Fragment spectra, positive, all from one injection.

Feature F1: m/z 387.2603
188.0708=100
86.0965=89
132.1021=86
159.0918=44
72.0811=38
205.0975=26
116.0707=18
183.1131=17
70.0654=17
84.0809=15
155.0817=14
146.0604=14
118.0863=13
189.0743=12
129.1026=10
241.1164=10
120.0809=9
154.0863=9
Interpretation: Best ion formula, uncertain: C18H35N4O5+. Another ion of the same compound would help confirm this. Retention 2.7 min.
Peak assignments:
205.0975 = C11H13N2O2+
188.0708 = C11H10NO2+
183.1131 = C9H15N2O2+
159.0918 = C10H11N2+
155.0817 = C7H11N2O2+
154.0863 = C8H12NO2+
146.0604 = C9H8NO+
132.1021 = C6H14NO2+
129.1026 = C6H13N2O+
120.0809 = C8H10N+
118.0863 = C5H12NO2+
116.0707 = C5H10NO2+
86.0965 = C5H12N+
84.0809 = C5H10N+
72.0811 = C4H10N+
70.0654 = C4H8N+

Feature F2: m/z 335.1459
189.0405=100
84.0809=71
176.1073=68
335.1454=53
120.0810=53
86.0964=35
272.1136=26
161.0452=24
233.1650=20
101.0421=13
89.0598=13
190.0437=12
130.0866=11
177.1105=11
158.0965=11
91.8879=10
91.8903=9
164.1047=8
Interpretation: Best ion formula, uncertain: C14H27N2O3S2+. The call may need more than this one scan. Retention 2.8 min.
Peak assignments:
335.1454 = C14H27N2O3S2+ (precursor)
272.1136 = C13H22NOS2+
233.1650 = C14H21N2O+
189.0405 = C8H13OS2+
176.1073 = C11H14NO+
161.0452 = C7H13S2+
158.0965 = C11H12N+
130.0866 = C6H12NO2+
120.0810 = C8H10N+
101.0421 = C5H9S+
86.0964 = C5H12N+
84.0809 = C5H10N+
Chance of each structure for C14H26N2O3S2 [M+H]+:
0.35 Lipoyllysine, NC(CCCCNC(=O)CCCCC1CCSS1)C(=O)O
0.65 not listed

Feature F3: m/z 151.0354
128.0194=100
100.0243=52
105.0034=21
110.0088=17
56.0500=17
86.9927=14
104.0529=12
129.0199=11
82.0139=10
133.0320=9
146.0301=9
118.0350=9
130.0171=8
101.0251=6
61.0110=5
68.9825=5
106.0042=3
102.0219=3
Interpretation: Probably not a sample metabolite as such: magnesium adduct ion, MgC5H7N2O2+. Retention 2.8 min.

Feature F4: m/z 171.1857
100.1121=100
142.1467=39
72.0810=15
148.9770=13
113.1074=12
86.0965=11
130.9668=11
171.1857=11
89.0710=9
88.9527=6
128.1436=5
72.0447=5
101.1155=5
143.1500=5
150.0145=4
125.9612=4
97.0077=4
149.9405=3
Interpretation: C10H23N2+; most likely C10H22N2 as [M+H]+. No structure assigned. Retention 2.8 min.
Peak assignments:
171.1857 = C10H23N2+ (precursor)
128.1436 = C8H18N+
113.1074 = C6H13N2+
100.1121 = C6H14N+
86.0965 = C5H12N+
72.0810 = C4H10N+
Chance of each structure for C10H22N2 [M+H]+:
0.17 N,N,N',N'-tetraethylethene-1,2-diamine, CCN(C=CN(CC)CC)CC
0.83 not listed

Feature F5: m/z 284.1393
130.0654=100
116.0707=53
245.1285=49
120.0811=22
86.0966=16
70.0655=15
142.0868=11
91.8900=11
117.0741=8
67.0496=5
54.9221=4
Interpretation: [M+H]+ of C16H17N3O2; probably cyclo(L-Trp-L-Pro), O=C1NC(Cc2c[nH]c3ccccc23)C(=O)N2CCCC12 or a near isomer. Likely class: Carboxylic acids and derivatives. Retention 2.8 min.
Peak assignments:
245.1285 = C14H17N2O2+
142.0868 = C7H12NO2+
130.0654 = C9H8N+
120.0811 = C8H10N+
116.0707 = C5H10NO2+
86.0966 = C5H12N+
70.0655 = C4H8N+
Chance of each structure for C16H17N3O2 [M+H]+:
0.78 cyclo(L-Trp-L-Pro), O=C1NC(Cc2c[nH]c3ccccc23)C(=O)N2CCCC12
0.04 CC=C1C(=O)NC(Cc2c[nH]c3ccccc23)C(=O)N1C
0.18 not listed

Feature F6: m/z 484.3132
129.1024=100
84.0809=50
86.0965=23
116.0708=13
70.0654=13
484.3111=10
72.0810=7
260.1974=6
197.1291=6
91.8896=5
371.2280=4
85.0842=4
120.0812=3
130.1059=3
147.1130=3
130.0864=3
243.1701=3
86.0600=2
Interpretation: C23H42N5O6+; most likely C23H41N5O6 as [M+H]+. No structure assigned. Retention 2.8 min.
Peak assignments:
484.3111 = C23H42N5O6+ (precursor)
260.1974 = C12H26N3O3+
197.1291 = C10H17N2O2+
129.1024 = C6H13N2O+
116.0708 = C5H10NO2+
86.0965 = C5H12N+
84.0809 = C5H10N+
72.0810 = C4H10N+
70.0654 = C4H8N+

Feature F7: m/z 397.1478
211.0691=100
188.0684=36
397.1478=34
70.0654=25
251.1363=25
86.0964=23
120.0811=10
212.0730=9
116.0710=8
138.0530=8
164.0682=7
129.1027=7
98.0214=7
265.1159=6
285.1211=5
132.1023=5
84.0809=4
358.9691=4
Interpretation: C18H22N4NaO5+; most likely C18H22N4O5 as [M+Na]+. No structure assigned. Another ion of the same compound would help confirm this. Retention 2.8 min.
Peak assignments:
397.1478 = C18H22N4NaO5+ (precursor)
285.1211 = C14H18N2NaO3+
265.1159 = C11H18N2NaO4+
211.0691 = C7H12N2NaO4+
188.0684 = C9H11NNaO2+
164.0682 = C7H11NNaO2+
138.0530 = C5H9NNaO2+
132.1023 = C6H14NO2+
129.1027 = C6H13N2O+
120.0811 = C8H10N+
116.0710 = C5H10NO2+
98.0214 = C2H5NNaO2+
86.0964 = C5H12N+
84.0809 = C5H10N+
70.0654 = C4H8N+

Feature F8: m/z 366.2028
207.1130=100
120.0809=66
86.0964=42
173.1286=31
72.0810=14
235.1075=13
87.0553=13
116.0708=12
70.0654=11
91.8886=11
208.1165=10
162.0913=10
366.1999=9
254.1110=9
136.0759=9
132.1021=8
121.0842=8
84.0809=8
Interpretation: C18H28N3O5+; most likely C18H27N3O5 as [M+H]+. No structure assigned. Retention 2.8 min.
Peak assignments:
366.1999 = C18H28N3O5+ (precursor)
235.1075 = C12H15N2O3+
207.1130 = C11H15N2O2+
173.1286 = C8H17N2O2+
162.0913 = C10H12NO+
136.0759 = C8H10NO+
132.1021 = C6H14NO2+
120.0809 = C8H10N+
116.0708 = C5H10NO2+
87.0553 = C3H7N2O+
86.0964 = C5H12N+
84.0809 = C5H10N+
72.0810 = C4H10N+
70.0654 = C4H8N+
Chance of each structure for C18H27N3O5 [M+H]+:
0.20 Ser-Phe-Leu, CC(C)CC(NC(=O)C(Cc1ccccc1)NC(=O)C(N)CO)C(=O)O
0.14 Ser-Phe-Ile, CCC(C)C(NC(=O)C(Cc1ccccc1)NC(=O)C(N)CO)C(=O)O
0.66 not listed

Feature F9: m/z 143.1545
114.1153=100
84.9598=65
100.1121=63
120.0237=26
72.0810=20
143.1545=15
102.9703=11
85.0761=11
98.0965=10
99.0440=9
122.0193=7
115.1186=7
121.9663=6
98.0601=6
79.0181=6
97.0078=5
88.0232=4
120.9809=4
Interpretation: C8H19N2+; most likely C8H18N2 as [M+H]+. No structure assigned. Retention 2.8 min.
Peak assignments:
143.1545 = C8H19N2+ (precursor)
100.1121 = C6H14N+
98.0965 = C6H12N+
85.0761 = C4H9N2+
72.0810 = C4H10N+

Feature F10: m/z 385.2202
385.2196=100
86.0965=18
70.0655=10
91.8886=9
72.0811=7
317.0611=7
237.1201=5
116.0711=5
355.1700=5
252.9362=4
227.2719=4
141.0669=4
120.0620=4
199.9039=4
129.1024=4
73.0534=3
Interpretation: Small ions: 129.1024 C6H13N2O+, 116.0711 C5H10NO2+, 86.0965 C5H12N+, 72.0811 C4H10N+, 70.0655 C4H8N+. Retention 2.9 min.

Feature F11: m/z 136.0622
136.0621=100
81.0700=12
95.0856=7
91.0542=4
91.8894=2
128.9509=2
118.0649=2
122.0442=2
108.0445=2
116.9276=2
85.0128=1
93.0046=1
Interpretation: Best ion formula, uncertain: C5H6N5+. A better scan would help confirm this. Retention 2.9 min.

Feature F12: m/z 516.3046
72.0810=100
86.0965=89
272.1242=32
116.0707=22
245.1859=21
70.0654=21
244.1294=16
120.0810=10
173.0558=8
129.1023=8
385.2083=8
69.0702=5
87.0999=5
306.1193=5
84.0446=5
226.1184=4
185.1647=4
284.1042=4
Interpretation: Small ions: 173.0558 C6H9N2O4+, 129.1023 C6H13N2O+, 120.0810 C8H10N+, 116.0707 C5H10NO2+, 86.0965 C5H12N+, 72.0810 C4H10N+, 70.0654 C4H8N+, 69.0702 C5H9+. Retention 2.8 min.

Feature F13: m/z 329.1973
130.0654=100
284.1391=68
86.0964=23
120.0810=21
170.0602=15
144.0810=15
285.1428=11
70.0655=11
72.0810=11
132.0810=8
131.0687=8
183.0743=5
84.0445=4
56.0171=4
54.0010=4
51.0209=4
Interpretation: Best ion formula, uncertain: C18H25N4O2+. Retention 2.9 min.
Peak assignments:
284.1391 = C16H18N3O2+
170.0602 = C11H8NO+
144.0810 = C10H10N+
132.0810 = C9H10N+
130.0654 = C9H8N+
120.0810 = C8H10N+
86.0964 = C5H12N+
84.0445 = C4H6NO+
72.0810 = C4H10N+
70.0655 = C4H8N+

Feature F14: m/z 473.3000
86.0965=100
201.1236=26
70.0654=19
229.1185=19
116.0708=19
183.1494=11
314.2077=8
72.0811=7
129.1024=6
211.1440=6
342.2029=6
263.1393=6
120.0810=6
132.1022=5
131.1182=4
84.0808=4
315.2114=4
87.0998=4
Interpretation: Small ions: 132.1022 C6H14NO2+, 129.1024 C6H13N2O+, 120.0810 C8H10N+, 116.0708 C5H10NO2+, 86.0965 C5H12N+, 72.0811 C4H10N+, 70.0654 C4H8N+. Candidate ion formulas, none certain: C27H41N2O5+ 0.14. Retention 2.9 min.

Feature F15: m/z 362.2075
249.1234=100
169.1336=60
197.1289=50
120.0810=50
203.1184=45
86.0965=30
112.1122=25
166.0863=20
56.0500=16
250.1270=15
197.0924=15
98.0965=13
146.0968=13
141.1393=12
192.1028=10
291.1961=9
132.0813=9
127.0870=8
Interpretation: Best ion formula, uncertain: C19H28N3O4+. A better scan would help confirm this. Retention 2.9 min.
Peak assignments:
291.1961 = C18H27O3+
249.1234 = C13H17N2O3+
203.1184 = C12H15N2O+
197.1289 = C10H17N2O2+
197.0924 = C9H13N2O3+
192.1028 = C11H14NO2+
169.1336 = C9H17N2O+
166.0863 = C9H12NO2+
146.0968 = C10H12N+
141.1393 = C8H17N2+
132.0813 = C9H10N+
127.0870 = C6H11N2O+
120.0810 = C8H10N+
112.1122 = C7H14N+
98.0965 = C6H12N+
86.0965 = C5H12N+
56.0500 = C3H6N+

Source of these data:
Sample origin: Prevotella stercorea
MS platform: Q Exactive
Preparation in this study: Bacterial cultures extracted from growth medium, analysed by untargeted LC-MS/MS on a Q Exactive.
Time: 72 h
Material: bacterial culture
Strain: G000235885 | Leyella stercorea DSM 18206
Treatment: no bile acids (control)
Data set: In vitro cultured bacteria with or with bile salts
